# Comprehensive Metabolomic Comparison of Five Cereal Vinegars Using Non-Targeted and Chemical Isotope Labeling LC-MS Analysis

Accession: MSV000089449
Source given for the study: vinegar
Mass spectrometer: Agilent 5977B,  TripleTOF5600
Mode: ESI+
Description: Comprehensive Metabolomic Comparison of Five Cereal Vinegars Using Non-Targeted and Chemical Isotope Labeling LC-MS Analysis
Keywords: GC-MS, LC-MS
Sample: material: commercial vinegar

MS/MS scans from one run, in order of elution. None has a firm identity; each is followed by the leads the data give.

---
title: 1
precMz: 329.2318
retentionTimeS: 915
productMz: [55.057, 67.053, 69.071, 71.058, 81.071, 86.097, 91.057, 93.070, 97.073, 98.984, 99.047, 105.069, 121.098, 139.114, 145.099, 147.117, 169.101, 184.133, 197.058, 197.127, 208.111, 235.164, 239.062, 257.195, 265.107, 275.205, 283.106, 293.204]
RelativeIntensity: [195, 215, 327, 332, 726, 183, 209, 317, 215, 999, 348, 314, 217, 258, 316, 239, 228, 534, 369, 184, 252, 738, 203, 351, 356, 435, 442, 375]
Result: Fragments with one fitting formula: 147.117 C11H15+, 93.070 C7H9+, 86.097 C5H12N+, 81.071 C6H9+, 69.071 C5H9+. Commonly read as 86.097 (leucine or isoleucine immonium), though other structures fit.

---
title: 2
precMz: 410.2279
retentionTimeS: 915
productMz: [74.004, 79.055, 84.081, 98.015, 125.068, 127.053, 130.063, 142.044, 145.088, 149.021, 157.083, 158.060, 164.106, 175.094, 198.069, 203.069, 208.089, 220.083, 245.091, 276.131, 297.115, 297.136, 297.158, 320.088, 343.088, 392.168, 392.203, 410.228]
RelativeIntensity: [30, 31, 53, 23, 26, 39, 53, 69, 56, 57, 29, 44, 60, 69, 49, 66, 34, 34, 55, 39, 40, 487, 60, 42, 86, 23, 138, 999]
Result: Fragments with one fitting formula: 84.081 C5H10N+, 79.055 C6H7+.

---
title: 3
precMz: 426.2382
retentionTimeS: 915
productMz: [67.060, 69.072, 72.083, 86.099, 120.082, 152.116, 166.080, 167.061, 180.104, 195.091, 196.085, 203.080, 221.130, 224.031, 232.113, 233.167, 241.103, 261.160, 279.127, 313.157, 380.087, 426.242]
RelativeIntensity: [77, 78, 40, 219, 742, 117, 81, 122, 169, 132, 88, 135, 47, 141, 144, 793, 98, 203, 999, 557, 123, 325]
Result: Likely formula C24H31N3O4 ([M+H]+, ion C24H32N3O4+).
Assigned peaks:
- 120.082 = C8H10N+
- 167.061 = C11H7N2+
- 195.091 = C13H11N2+
- 221.130 = C12H17N2O2+
- 232.113 = C17H14N+
- 233.167 = C14H21N2O+
- 261.160 = C15H21N2O2+
- 279.127 = C18H17NO2+•
- 426.242 = precursor
Ranked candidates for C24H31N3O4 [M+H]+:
- Phe-Leu-Phe, CC(C)CC(NC(=O)C(N)Cc1ccccc1)C(=O)NC(Cc1ccccc1)C(=O)O, p=38%
- Leu-Phe-Phe, CC(C)CC(N)C(=O)NC(Cc1ccccc1)C(=O)NC(Cc1ccccc1)C(=O)O, p=15%
- Ile-Phe-Phe, CCC(C)C(N)C(=O)NC(Cc1ccccc1)C(=O)NC(Cc1ccccc1)C(=O)O, p=5%
- not listed, p=42%

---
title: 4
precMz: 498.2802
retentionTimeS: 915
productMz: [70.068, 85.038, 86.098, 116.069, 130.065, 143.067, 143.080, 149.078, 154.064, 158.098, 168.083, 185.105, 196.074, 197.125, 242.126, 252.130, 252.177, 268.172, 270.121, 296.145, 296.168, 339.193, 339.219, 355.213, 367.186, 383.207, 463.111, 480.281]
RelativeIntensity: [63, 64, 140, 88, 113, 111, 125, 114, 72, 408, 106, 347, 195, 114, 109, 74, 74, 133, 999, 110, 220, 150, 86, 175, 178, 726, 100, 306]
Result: Fragments with one fitting formula: 158.098 C11H12N+, 130.065 C9H8N+.

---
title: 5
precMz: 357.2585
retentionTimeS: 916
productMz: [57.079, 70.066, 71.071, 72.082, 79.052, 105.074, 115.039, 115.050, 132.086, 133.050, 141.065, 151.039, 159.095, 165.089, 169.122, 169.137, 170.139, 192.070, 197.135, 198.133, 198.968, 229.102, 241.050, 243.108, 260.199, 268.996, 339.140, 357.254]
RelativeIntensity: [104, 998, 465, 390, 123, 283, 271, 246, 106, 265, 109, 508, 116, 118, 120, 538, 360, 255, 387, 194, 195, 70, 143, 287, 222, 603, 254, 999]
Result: Fragments with one fitting formula: 115.050 C4H7N2O2+, 70.066 C4H8N+. Commonly read as 70.066 (proline immonium), though other structures fit.

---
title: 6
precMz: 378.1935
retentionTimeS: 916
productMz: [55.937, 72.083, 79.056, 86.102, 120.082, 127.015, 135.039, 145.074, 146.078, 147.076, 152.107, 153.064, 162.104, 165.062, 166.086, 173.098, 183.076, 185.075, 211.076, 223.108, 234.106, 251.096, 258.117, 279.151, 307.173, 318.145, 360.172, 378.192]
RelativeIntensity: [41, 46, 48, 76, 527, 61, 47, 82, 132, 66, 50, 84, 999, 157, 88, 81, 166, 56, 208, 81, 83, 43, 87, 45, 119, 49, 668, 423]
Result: Fragments with one fitting formula: 147.076 C5H11N2O3+, 120.082 C8H10N+. Commonly read as 120.082 (phenylalanine immonium), though other structures fit.

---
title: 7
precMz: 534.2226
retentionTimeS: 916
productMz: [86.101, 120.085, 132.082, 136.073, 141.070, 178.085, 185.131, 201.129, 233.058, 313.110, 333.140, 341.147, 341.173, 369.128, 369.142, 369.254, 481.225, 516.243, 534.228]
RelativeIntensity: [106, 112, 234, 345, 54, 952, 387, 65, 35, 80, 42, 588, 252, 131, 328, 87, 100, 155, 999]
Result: Fragments with one fitting formula: 141.070 C11H9+, 132.082 C9H10N+.

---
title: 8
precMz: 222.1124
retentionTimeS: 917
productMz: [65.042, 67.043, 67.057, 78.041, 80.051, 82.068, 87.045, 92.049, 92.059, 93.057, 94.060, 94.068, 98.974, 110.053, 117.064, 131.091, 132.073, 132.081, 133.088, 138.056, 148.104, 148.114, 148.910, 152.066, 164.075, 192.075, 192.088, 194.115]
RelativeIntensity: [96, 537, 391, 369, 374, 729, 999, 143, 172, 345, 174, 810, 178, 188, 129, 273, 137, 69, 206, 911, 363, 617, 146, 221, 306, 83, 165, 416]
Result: Likely formula C12H15NO3 ([M+H]+, ion C12H16NO3+). Some main peaks are unassigned, so the spectrum may be mixed.
